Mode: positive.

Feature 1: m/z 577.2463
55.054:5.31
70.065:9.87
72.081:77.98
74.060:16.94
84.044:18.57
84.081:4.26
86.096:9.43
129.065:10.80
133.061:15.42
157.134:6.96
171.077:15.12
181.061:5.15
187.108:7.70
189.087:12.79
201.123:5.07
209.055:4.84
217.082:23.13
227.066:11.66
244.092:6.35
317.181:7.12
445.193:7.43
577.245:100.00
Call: Likely formula C22H36N6O12 ([M+H]+, ion C22H37N6O12+). Confidence 0.89. RT = 1.1 min.
Candidates for C22H36N6O12 [M+H]+, with the chance of each: CC(C)C(NC(=O)C(CC(=O)O)NC(=O)C(N)C(C)O)C(=O)NC(CCC(=O)O)C(=O)NC(CC(N)=O)C(=O)O (in silico): 10%; not listed: 90%
Peaks: 55.054: C4H7+; 70.065: C4H8N+; 72.081: C4H10N+; 74.060: C3H8NO+; 84.044: C4H6NO+; 84.081: C5H10N+; 86.096: C5H12N+; 129.065: C5H9N2O2+; 133.061: C4H9N2O3+; 157.134: C8H17N2O+; 171.077: C7H11N2O3+; 181.061: C8H9N2O3+; 187.108: C8H15N2O3+; 189.087: C7H13N2O4+; 201.123: C9H17N2O3+; 209.055: C9H9N2O4+; 217.082: C8H13N2O5+; 227.066: C9H11N2O5+; 244.092: C9H14N3O5+; 317.181: C13H25N4O5+; 445.193: C18H29N4O9+; 577.245: C22H37N6O12+ (precursor)

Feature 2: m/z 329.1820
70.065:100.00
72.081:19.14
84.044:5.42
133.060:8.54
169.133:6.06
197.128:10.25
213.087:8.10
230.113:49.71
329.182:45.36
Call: [M+H]+ of C14H24N4O5; a weak lead is Val-Pro-Asn, CC(C)C(N)C(=O)N1CCCC1C(=O)NC(CC(N)=O)C(=O)O or something close to it. Confidence 0.61. RT = 1.1 min.
Candidates for C14H24N4O5 [M+H]+, with the chance of each: Val-Pro-Asn, CC(C)C(N)C(=O)N1CCCC1C(=O)NC(CC(N)=O)C(=O)O: 61%; not listed: 39%
Peaks: 70.065: C4H8N+; 72.081: C4H10N+; 84.044: C4H6NO+; 133.060: C4H9N2O3+; 169.133: C9H17N2O+; 197.128: C10H17N2O2+; 213.087: C9H13N2O4+; 230.113: C9H16N3O4+; 329.182: C14H25N4O5+ (precursor)

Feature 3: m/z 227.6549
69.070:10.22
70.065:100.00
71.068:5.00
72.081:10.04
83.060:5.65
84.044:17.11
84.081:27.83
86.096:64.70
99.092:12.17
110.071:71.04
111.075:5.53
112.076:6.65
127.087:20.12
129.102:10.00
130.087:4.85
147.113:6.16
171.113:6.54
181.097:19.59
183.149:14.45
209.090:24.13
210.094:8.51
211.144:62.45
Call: Not annotated. RT = 1.2 min

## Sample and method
Organism: Pseudomonas aeruginosa
MS platform: Q Exactive
Preparation in this study: Overnight LB cultures extracted with ethyl acetate then methanol, methanol, or ethanol; Q Exactive with Vanquish UHPLC, C18 column, positive mode, water/acetonitrile with 0.1% formic acid, data-dependent MS/MS.
Extract: methanol
Health: cystic fibrosis clinical isolate
Material: culture
Medium: Lysogeny Broth (LB)
Strain: isolate VVP77
Project: P aeruginosa specialized metabolome
Repository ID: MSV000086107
